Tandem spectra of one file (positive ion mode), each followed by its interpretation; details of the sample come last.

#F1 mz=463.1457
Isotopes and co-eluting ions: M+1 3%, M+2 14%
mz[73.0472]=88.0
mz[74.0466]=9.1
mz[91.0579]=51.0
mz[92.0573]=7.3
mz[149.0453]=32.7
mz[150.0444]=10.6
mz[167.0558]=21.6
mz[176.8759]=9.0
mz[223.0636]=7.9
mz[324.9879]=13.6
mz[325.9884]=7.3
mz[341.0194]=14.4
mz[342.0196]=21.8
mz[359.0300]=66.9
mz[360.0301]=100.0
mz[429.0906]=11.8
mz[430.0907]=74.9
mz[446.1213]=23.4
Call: Likely siloxane background ion. Estimated probability 0.95. Retention 684 s. CE 35.

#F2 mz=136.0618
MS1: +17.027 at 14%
mz[97.0600]=10.9
mz[119.0358]=18.5 "C5H3N4+ (NH3 lost)"
mz[136.0621]=100.0 "C5H6N5+ (precursor)"
Call: Ion formula C5H6N5+; adduct and structure open. A better scan would help confirm this. Estimated probability 0.98. Retention 684 s. CE 35.

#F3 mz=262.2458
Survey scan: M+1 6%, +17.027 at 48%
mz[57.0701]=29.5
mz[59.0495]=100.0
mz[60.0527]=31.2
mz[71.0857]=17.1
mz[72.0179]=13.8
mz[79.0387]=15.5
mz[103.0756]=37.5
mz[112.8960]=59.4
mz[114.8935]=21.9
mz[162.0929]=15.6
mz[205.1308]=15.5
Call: Ion C15H33O3+, likely [M+H]+ of C15H32O3; structure open. Class: Organooxygen compounds. What was isolated is the M+1 isotope of that ion. Estimated probability 0.90. Retention 682 s. CE 35.

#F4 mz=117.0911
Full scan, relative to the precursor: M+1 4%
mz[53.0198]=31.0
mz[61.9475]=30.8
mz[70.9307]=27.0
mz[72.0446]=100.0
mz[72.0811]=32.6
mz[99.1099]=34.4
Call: Ion formula C6H13O2+; adduct and structure open. A better scan would help confirm this. Some main peaks are unassigned, so the spectrum may be mixed. Retention 683 s. CE 35.

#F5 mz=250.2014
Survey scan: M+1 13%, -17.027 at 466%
mz[50.9239]=6.7
mz[57.0339]=100.0 "C3H5O+"
mz[59.0496]=33.1 "C3H7O+"
mz[59.9826]=6.7
mz[68.9560]=7.7
mz[73.0441]=6.5
mz[94.9301]=7.7
mz[99.0808]=11.9 "C6H11O+"
mz[176.8757]=19.4
mz[231.9915]=7.2
mz[243.1086]=7.1
Call: Ion formula probably C12H28NO4+. Another ion of the same compound would help confirm this. Estimated probability 0.86. Retention 683 s. CE 35.

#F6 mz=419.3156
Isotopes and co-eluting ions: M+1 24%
mz[52.0729]=7.7
mz[57.0701]=27.0 "C4H9+"
mz[71.0860]=63.5 "C5H11+"
mz[71.0879]=12.6
mz[82.0542]=7.4
mz[85.1016]=42.0 "C6H13+"
mz[112.8961]=18.5
mz[142.1868]=7.4
mz[143.1335]=8.8
mz[149.0241]=100.0 "C8H5O3+"
mz[171.8791]=9.8
mz[245.2854]=7.1
mz[250.7994]=7.4
mz[342.0752]=8.9
mz[346.9222]=9.4
mz[348.0018]=8.5
mz[365.9158]=9.0
Call: Ion C26H43O4+, likely [M+H]+ of C26H42O4; structure open. Class: Benzene and substituted derivatives. A better scan would help confirm this. Estimated probability 0.93. Retention 683 s. CE 35.
Candidates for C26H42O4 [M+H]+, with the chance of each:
0.30 Diisononyl phthalate, CC(C)CCCCCCOC(=O)c1ccccc1C(=O)OCCCCCCC(C)C
0.06 Bis(3,5,5-trimethylhexyl) phthalate, CC(CCOC(=O)c1ccccc1C(=O)OCCC(C)CC(C)(C)C)CC(C)(C)C
0.03 Dinonyl phthalate, CCCCCCCCCOC(=O)c1ccccc1C(=O)OCCCCCCCCC
0.03 Octyl decyl phthalate, CCCCCCCCCCOC(=O)c1ccccc1C(=O)OCCCCCCCC
0.58 not listed

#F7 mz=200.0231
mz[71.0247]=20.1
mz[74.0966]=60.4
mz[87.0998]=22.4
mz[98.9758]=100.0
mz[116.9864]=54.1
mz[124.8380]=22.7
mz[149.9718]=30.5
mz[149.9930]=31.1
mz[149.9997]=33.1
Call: Likely inorganic or metal-containing ion. A better scan would help confirm this. Estimated probability 0.78. Retention 682 s. CE 35.

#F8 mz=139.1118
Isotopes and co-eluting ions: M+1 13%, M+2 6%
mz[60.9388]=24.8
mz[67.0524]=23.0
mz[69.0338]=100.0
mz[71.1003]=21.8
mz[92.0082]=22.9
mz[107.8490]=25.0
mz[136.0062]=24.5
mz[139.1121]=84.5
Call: Tentatively Isophorone, CC1=CC(=O)CC(C)(C)C1 (C9H14O, [M+H]+). Retention 683 s. CE 35.

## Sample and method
Organism: Vibrio cholerae
Acquired on: Thermo Fusion Orbitrap
Material: bacterial cells
Strain: N16961 background
Method: hilic pos
This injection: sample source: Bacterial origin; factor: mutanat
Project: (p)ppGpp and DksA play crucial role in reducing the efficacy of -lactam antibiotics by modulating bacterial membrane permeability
